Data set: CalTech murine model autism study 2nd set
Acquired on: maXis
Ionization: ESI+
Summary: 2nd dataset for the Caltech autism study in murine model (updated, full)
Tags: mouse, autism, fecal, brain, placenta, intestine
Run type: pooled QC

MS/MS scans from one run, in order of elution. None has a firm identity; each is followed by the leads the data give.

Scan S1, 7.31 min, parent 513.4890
81.0694 = 6 (C6H9+) | 83.0836 = 9 | 85.1016 = 23 (C6H13+) | 95.0734 = 6 | 95.0886 = 28 | 97.0489 = 7 | 97.1058 = 6 | 103.0772 = 11 (C5H11O2+) | 110.1041 = 6 | 137.1357 = 6
143.1435 = 7 (C9H19O+) | 155.1792 = 7 (C11H23+) | 159.1442 = 6 | 163.0090 = 7 | 201.1878 = 5 (C12H25O2+) | 206.9332 = 6 | 239.2399 = 100 (C16H31O+) | 240.2478 = 14 | 257.1201 = 9 | 257.2238 = 8
257.2484 = 38 (C16H33O2+) | 258.2541 = 22 | 259.2545 = 11 | 275.2618 = 9 (C16H35O3+) | 276.2679 = 14 | 295.0538 = 10 | 299.2960 = 6 (C19H39O2+) | 368.7625 = 6 | 395.7700 = 13 | 396.7701 = 6
451.1030 = 6 | 455.0434 = 6 | 462.2455 = 5 | 478.3469 = 7 | 493.7423 = 8 | 511.1291 = 6
Identity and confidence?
Ion formula probably C32H65O4+. Estimated probability 0.72.

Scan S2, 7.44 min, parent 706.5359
86.0958 = 5 (C5H12N+) | 89.0601 = 3 | 142.0478 = 3 | 163.1455 = 3 | 167.0241 = 3 | 169.0493 = 3 | 174.9346 = 3 | 184.0753 = 100 | 185.0801 = 7 | 204.0853 = 4
206.0234 = 3 | 211.9926 = 3 | 256.0858 = 2 | 263.1650 = 3 | 264.2677 = 4 | 274.0927 = 6 | 275.0986 = 2 | 286.1428 = 3 | 292.0984 = 8 | 329.1545 = 2
331.2155 = 2 | 340.2998 = 2 | 351.1854 = 3 | 356.9631 = 2 | 361.2042 = 3 | 372.9235 = 4 | 376.0672 = 2 | 408.2662 = 5 | 411.0727 = 3 | 478.3238 = 3
503.5353 = 3 | 543.9088 = 3 | 611.0634 = 3 | 685.8276 = 3 | 702.9199 = 3 | 706.5418 = 37 (C38H77NO8P+ precursor)
Identity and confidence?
Likely the lipid PC 30:0 (C38H76NO8P, [M+H]+). Estimated probability 0.75.

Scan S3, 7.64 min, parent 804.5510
85.1029 = 3 | 86.0969 = 3 | 98.9845 = 4 (H4O4P+) | 133.1071 = 4 | 146.9853 = 6 (C4H4O4P+) | 178.0553 = 4 | 184.0759 = 100 | 185.0764 = 3 | 267.9380 = 3 | 274.0912 = 4 (C18H12NO2+)
284.0551 = 3 | 410.2837 = 3 | 415.1843 = 4 | 450.3820 = 3 | 478.3288 = 5 (C24H49NO6P+) | 479.3429 = 3 | 508.4193 = 4 | 599.5210 = 3 | 621.4789 = 17 | 622.4850 = 11
623.5000 = 4 | 625.5289 = 4 | 627.2491 = 3 | 627.5248 = 3 | 656.8824 = 3 | 674.2090 = 3 | 678.5308 = 3 | 723.6946 = 3 | 728.4382 = 4 | 745.3881 = 3
745.4751 = 12 | 745.5516 = 3 | 746.5139 = 4 | 774.7632 = 3 | 800.5286 = 3 | 804.5513 = 41 (C46H79NO8P+ precursor)
Annotation?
Likely the lipid PC 38:7 (C46H78NO8P, [M+H]+). Estimated probability 0.75.
